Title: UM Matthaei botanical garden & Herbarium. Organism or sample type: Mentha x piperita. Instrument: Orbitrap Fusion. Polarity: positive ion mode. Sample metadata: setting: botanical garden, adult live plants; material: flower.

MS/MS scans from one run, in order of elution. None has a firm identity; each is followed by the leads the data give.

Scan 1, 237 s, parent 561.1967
m/z 561.1948:100 = C26H34NaO12+ precursor, 421.4005:1, 383.1463:7 = C20H24NaO6+, 381.1322:6 = C20H22NaO6+, 364.1145:2, 333.9257:3, 333.8866:2, 271.0778:1, 219.0627:7 = C10H12NaO4+, 203.0525:5 = C6H12NaO6+, 185.0575:24 = C10H10NaO2+, 163.0757:9 = C10H11O2+, 161.0599:5 = C10H9O2+, 131.0495:12 = C9H7O+, 110.1484:1, 54.9721:1
Annotation: [M+Na]+ of C26H34O12; a weak lead is COc1cc(C(O)C(CO)Oc2ccc(C=CCOC3OC(CO)C(O)C(O)C3O)cc2OC)ccc1O or something close to it.
Candidates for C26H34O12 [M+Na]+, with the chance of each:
  COc1cc(C(O)C(CO)Oc2ccc(C=CCOC3OC(CO)C(O)C(O)C3O)cc2OC)ccc1O 0.14
  COc1cc(C(OC2OC(CO)C(O)C(O)C2O)C(CO)Oc2ccc(C=CCO)cc2OC)ccc1O 0.05
  something else 0.81

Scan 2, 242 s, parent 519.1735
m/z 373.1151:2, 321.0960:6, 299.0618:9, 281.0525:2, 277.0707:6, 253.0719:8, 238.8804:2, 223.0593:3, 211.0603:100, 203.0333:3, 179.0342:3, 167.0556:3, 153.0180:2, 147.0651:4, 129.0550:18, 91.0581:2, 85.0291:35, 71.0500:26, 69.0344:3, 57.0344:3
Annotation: By mass alone: 129.0550 C6H9O3+, 85.0291 C4H5O2+, 71.0500 C4H7O+. Ranked ion formulas (unconfirmed): C19H35O14S+ 0.09. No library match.

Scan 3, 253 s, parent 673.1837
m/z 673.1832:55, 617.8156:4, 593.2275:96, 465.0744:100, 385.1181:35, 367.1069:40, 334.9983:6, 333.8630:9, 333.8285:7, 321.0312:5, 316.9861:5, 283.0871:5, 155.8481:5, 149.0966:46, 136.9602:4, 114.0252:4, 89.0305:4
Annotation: Mass differences fit SO3 to 593.2275. By mass alone: 149.0966 C10H13O+. Formula: undetermined. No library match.

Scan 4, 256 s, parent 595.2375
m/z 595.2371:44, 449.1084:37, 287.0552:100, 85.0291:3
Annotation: Ranked ion formulas (unconfirmed): C29H39O13+ 0.90. If C29H39O13+: main product ions: 449.1084 C21H21O11+, 287.0552 C15H11O6+. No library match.

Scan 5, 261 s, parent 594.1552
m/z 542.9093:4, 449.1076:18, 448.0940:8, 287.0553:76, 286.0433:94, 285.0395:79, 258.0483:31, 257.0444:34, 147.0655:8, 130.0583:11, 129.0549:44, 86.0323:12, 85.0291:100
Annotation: By mass alone: 129.0549 C6H9O3+, 85.0291 C4H5O2+. Formula: undetermined. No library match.

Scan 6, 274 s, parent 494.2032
m/z 494.2038:10 = C24H32NO10+ precursor, 393.0854:3, 369.0861:6, 333.9415:5, 333.9056:6, 327.0751:7, 309.0640:4, 268.0817:100 = C12H14NO6+, 250.0709:26 = C12H12NO5+, 227.1293:4 = C12H19O4+, 209.1179:9 = C12H17O3+, 191.1066:8 = C12H15O2+, 167.1068:4, 149.0958:3, 131.0864:3, 127.0387:4, 124.0397:48 = C6H6NO2+, 109.0289:8 = C6H5O2+, 106.0293:19 = C6H4NO+, 85.0656:5 = C5H9O+, 82.9236:3, 81.0341:3
Annotation: Ion C24H32NO10+, likely [M+H]+ of C24H31NO10; structure open. Class: Fatty Acyls.
Candidates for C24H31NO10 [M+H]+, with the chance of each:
  O=C(O)CC1CCC(=O)C1CC=CCCOC1OC(COC(=O)c2cccnc2)C(O)C(O)C1O (in silico) 0.19
  something else 0.81

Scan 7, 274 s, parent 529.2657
m/z 362.1783:2, 345.1541:5 = C16H25O8+, 333.8793:3, 333.8456:3, 327.1447:7 = C16H23O7+, 309.1330:2, 185.1173:39 = C10H17O3+, 183.1018:5 = C10H15O3+, 167.1069:100 = C10H15O2+, 165.0912:11 = C10H13O2+, 149.0963:48 = C10H13O+, 137.0963:7 = C9H13O+, 121.1014:3, 111.0811:8 = C7H11O+, 109.1016:3, 109.0655:3, 107.0495:3, 93.0703:3, 81.0706:9 = C6H9+, 75.0448:8 = C3H7O2+, 59.0500:12 = C3H7O+
Annotation: Tentative composition C26H41O11+.

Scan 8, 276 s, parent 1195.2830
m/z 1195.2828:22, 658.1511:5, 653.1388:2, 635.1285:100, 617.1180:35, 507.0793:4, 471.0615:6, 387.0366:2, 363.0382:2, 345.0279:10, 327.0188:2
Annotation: Tentative composition C57H56NaO27+. This ion alone may not settle the call. Much of the strong signal is not assigned to this ion.

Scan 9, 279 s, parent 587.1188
m/z 587.1190:22 = C31H23O12+ precursor, 479.0981:30 = C25H19O10+, 461.0874:82 = C25H17O9+, 435.1071:21 = C24H19O8+, 301.0710:3, 286.0474:52 = C15H10O6+•, 285.0397:52 = C15H9O6+, 257.0445:21 = C14H9O5+, 177.0549:100 = C10H9O3+, 176.0470:54 = C10H8O3+•, 175.0394:18 = C10H7O3+, 171.0289:3, 153.0184:10 = C7H5O4+
Annotation: Ion C31H23O12+, likely [M+H]+ of C31H22O12; structure open. Class: Flavonoids.

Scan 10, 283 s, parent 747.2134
m/z 585.1033:3, 439.1038:34 = C23H19O9+, 421.0924:100, 289.0343:35 = C14H9O7+, 271.0240:17, 261.0388:2, 243.0646:2, 85.0291:4 = C4H5O2+, 71.0497:3
Annotation: Tentative composition C33H40NaO18+.

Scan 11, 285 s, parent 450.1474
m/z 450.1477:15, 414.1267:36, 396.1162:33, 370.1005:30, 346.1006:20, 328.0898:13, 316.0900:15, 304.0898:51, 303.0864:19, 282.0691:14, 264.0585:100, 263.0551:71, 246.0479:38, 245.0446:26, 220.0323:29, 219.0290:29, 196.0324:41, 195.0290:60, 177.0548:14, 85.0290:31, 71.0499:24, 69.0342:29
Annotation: Likely metal adduct ion.

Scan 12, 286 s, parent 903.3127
m/z 473.1452:37 = C24H25O10+, 455.1342:27 = C24H23O9+, 449.1460:34 = C22H25O10+, 437.1238:38 = C24H21O8+, 431.1343:60 = C22H23O9+, 413.1233:100 = C22H21O8+, 411.1072:25 = C22H19O8+, 395.1123:31 = C22H19O7+, 369.0969:92 = C20H17O7+, 345.0972:70 = C18H17O7+, 327.0853:28, 323.0767:32 = C15H15O8+, 315.0865:26 = C17H15O6+, 305.0656:29 = C15H13O7+, 303.0861:69 = C16H15O6+, 287.0551:26 = C15H11O6+, 263.0551:72 = C13H11O6+, 219.0288:34 = C11H7O5+, 195.0291:63 = C9H7O5+, 129.0550:45 = C6H9O3+, 85.0290:77 = C4H5O2+, 71.0499:43 = C4H7O+
Annotation: Tentative composition C40H55O23+.

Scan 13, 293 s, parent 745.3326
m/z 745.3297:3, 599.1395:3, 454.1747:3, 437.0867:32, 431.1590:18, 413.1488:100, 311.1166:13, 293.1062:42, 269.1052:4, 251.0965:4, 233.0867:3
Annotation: Ranked ion formulas (unconfirmed): C42H53N2O6S2+ 0.22. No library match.

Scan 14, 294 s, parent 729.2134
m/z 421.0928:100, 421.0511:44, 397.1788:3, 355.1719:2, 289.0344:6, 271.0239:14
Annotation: Ranked ion formulas (unconfirmed): C34H37N2O16+ 0.24; C46H33O9+ 0.21. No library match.

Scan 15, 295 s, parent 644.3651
m/z 447.2743:6 = C26H39O6+, 411.2540:6, 393.2432:5, 351.2306:2, 327.2331:4 = C22H31O2+, 309.2209:3, 297.2201:2, 285.2216:100 = C20H29O+, 267.2110:100 = C20H27+, 252.1877:4, 201.1272:3, 189.1276:27 = C13H17O+, 180.0863:3, 175.1126:4 = C12H15O+, 171.1174:2, 163.0605:5 = C6H11O5+, 145.1012:3, 145.0497:16 = C6H9O4+, 127.0392:7 = C6H7O3+, 123.1172:5 = C9H15+, 97.0291:3, 85.0291:16 = C4H5O2+
Annotation: Ion C32H54NO12+, likely [M+NH4]+ of C32H50O12; structure open.
